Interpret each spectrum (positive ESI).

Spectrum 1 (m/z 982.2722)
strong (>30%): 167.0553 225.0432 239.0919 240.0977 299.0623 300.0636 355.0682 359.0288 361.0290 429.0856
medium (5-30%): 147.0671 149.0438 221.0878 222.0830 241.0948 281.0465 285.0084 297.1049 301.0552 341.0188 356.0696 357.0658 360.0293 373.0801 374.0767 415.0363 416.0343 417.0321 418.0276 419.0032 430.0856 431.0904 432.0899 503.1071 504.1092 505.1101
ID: Reads as siloxane background ion. Confidence 0.95. It comes off at 644 s.

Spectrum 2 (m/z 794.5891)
strong (>30%): 198.9718 577.5167 [C37H69O4+] 578.5230
medium (5-30%): 95.0872 121.1050 239.2373 [C16H31O+] 265.2581 313.2712 314.2755 339.2913 575.5009 579.5189
weak (<5%): 97.1031 105.0644 109.1012 [C8H13+] 123.1208 132.1018 135.0856 155.0073 159.1670 176.9847 179.0721 199.9777 216.9856 221.2246 271.2617 327.2370 328.2257 340.2855 361.1696 505.1469 511.2372 512.2378 515.2730 563.5031 574.4916
ID: Ion formula probably C42H85NO10P+. It comes off at 565 s.

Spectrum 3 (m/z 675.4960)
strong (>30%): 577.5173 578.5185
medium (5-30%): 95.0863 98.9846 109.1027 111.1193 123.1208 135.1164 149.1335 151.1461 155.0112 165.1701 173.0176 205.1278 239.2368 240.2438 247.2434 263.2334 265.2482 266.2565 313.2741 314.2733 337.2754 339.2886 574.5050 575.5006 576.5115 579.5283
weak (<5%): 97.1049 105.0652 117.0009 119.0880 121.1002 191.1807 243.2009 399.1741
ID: Neutral losses: H3PO4 to 577.5173. Low-mass fragments fit 135.1164 C10H15+. It comes off at 499 s.

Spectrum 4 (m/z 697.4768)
strong (>30%): 120.9649 135.1172 [C10H15+] 577.5175 [C35H70NaO4+] 597.4794 599.4988 [C37H68NaO4+ (loss of H3PO4)]
medium (5-30%): 97.1046 107.0873 109.1019 [C8H13+] 111.0830 121.1031 134.1096 155.0093 165.1613 176.9929 [C3H7NaO5P+] 191.1887 240.2411 247.2424 [C18H31+] 261.2214 [C18H29O+] 263.2375 [C18H31O+] 317.2480 [C21H33O2+] 335.2551 [C19H36NaO3+] 337.2734 [C21H37O3+] 415.2145 416.2137 419.2654 441.2276 575.4975 [C35H68NaO4+] 576.5002 578.5200 579.5179 596.4611 598.4915 600.5045 601.5156 [C37H70NaO4+ (loss of HO4P)] 603.5419 697.4767 [precursor]
ID: Ion C37H71NaO8P+, likely [M+Na]+ of C37H71O8P; structure open. Class: Glycerophospholipids. Confidence 0.94. It comes off at 549 s.

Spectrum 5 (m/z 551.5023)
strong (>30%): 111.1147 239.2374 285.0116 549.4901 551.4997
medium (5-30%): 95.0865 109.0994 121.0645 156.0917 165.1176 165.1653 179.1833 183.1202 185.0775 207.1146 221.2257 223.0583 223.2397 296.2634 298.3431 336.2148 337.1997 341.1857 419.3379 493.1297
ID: Composition C35H67O4+; not identified further. It comes off at 471 s.

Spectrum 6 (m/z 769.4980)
strong (>30%): 195.0026 [C3H9NaO6P+]
medium (5-30%): 184.0726 [C9H12O4+•] 196.0062 198.9762 [C5H5NaO5P+] 575.5023
weak (<5%): 176.9923 577.5251 597.4815 598.4835 599.5010 767.4822 769.4985 [precursor]
ID: Ion C40H75NaO10P+, likely [M+Na]+ of C40H75O10P; structure open. Class: Glycerophospholipids. Confidence 0.84. It comes off at 469 s.

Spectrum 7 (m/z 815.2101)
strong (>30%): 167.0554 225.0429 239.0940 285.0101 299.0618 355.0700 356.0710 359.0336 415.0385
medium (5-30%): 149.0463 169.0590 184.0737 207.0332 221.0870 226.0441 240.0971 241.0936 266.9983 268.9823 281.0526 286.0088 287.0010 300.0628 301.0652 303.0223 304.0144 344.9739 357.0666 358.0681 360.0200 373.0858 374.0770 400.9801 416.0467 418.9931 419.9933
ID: Reads as siloxane background ion. Confidence 0.95. It comes off at 624 s.

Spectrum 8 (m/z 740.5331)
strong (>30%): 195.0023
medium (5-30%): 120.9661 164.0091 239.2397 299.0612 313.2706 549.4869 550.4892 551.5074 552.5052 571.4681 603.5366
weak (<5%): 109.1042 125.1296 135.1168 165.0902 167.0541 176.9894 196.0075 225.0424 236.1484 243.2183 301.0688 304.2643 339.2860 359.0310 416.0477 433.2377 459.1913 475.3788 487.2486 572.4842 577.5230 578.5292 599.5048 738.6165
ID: Ion formula probably C38H77NO10P+. The selected precursor is its M+2 isotope peak. It comes off at 486 s.

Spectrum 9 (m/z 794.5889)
strong (>30%): 198.9742 577.5193 [C37H69O4+]
medium (5-30%): 109.0979 124.0852 137.1418 217.9966 239.2403 265.2507 313.2755 [C22H35N+•] 314.3032 339.2948 575.5258 [C34H71O6+] 578.5141 [C36H68NO4+] 579.5275
weak (<5%): 97.1056 153.1286 167.0664 199.9850 210.1977 221.2291 271.2500 281.2536 301.2047 327.2184 475.2813 485.2534 533.2397
ID: Ion formula probably C42H85NO10P+. Confidence 0.76. It comes off at 598 s.

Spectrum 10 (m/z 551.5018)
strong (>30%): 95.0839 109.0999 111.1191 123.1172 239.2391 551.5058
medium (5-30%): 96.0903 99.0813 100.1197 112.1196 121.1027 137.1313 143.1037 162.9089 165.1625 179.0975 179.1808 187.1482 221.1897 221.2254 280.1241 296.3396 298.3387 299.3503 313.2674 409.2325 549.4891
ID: Ion formula probably C35H67O4+. It comes off at 506 s.

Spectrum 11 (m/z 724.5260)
strong (>30%): 239.2375 [C16H31O+] 549.4872 [C35H65O4+] 550.4861 551.5041 [C35H67O4+] 552.5105
medium (5-30%): 111.1187 221.2242 311.2610 313.2736 [C19H37O3+] 314.2749 553.5012
weak (<5%): 97.1024 98.9881 109.1009 [C8H13+] 123.1156 128.0797 135.1215 140.1469 148.9996 166.1308 166.1718 173.1305 201.1888 207.1381 240.2346 247.2452 316.2301 328.3018 369.0860 394.8963 413.3537 580.5286 602.5128 623.5068 625.5159 [C41H69O4+ (loss of H6NO3P)] 629.3040
ID: A weak lead: PE 36:3, C41H76NO8P, [M+H-H2O]+. Confidence 0.58. It comes off at 485 s.

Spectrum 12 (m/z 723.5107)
strong (>30%): 551.5035 [C35H67O4+] 552.5042
medium (5-30%): 109.1012 [C8H13+] 123.1166 [C9H15+] 137.1281 239.2373 [C16H31O+] 313.2715 549.4860 [C35H65O4+] 553.5120 603.5385
weak (<5%): 95.0834 135.1149 141.1634 143.1529 149.1302 151.1423 165.1669 221.2233 222.2365 240.2467 257.2448 314.2774 428.2950 550.4825 577.5122 597.4745 601.5135 604.5314 625.5063 720.4802 721.4778 723.5119 [precursor]
ID: Ion formula probably C38H76O10P+. It comes off at 542 s.

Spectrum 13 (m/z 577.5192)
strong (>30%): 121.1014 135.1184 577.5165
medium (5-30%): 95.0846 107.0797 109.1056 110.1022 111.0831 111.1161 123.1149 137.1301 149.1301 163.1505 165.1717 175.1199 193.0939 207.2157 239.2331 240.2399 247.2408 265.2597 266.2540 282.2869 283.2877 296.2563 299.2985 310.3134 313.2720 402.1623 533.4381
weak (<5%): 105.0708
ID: Composition C37H69O4+; not identified further. It comes off at 546 s.

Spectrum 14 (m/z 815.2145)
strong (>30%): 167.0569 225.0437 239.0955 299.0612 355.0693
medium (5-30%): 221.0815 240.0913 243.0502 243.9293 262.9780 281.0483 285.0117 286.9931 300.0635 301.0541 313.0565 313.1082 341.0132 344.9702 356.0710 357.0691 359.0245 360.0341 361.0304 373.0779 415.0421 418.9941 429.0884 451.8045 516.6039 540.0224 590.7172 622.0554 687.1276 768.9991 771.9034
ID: Reads as siloxane background ion. Confidence 0.95. It comes off at 776 s.

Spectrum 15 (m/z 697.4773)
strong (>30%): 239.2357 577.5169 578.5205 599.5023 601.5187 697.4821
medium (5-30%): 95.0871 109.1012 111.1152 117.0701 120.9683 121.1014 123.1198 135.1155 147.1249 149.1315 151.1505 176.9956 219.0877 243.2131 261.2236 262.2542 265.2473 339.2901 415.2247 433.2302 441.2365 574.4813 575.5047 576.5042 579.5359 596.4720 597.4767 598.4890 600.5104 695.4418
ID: Neutral losses: H3PO4 to 599.5023. Low-mass fragments fit 121.1014 C9H13+, 117.0701 C9H9+, 109.1012 C8H13+. It comes off at 515 s.

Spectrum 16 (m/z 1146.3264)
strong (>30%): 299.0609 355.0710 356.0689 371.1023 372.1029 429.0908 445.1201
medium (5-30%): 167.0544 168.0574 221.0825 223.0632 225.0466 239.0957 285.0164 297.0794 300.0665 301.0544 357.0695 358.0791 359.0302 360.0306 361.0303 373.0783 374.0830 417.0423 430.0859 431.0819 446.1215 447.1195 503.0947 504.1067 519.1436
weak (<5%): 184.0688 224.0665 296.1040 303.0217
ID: Reads as siloxane background ion. Confidence 0.95. It comes off at 475 s.

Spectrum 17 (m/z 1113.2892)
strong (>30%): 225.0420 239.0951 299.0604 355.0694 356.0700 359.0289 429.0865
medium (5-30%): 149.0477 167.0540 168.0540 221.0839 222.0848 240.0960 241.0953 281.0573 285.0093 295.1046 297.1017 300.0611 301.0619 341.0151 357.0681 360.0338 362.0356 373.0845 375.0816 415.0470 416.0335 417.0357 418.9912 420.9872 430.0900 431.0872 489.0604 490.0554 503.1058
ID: Reads as siloxane background ion. Confidence 0.95. It comes off at 502 s.

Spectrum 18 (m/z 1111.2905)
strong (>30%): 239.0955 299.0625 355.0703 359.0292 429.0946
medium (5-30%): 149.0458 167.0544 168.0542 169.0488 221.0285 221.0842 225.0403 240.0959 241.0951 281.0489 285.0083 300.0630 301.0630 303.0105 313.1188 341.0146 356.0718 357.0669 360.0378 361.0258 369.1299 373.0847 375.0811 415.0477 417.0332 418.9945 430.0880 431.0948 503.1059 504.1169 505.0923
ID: Reads as siloxane background ion. Confidence 0.95. It comes off at 484 s.

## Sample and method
Instrument: maXis
This injection: method: C18 reversed phase LC, maXis Q-TOF, ESI positive; material: standard mix: sulfamethazine, sulfamethizole, sulfachloropyridazine, sulfadimethoxine, amitriptyline, coumarin; run type: standard; extract: methanol (100%)
Study: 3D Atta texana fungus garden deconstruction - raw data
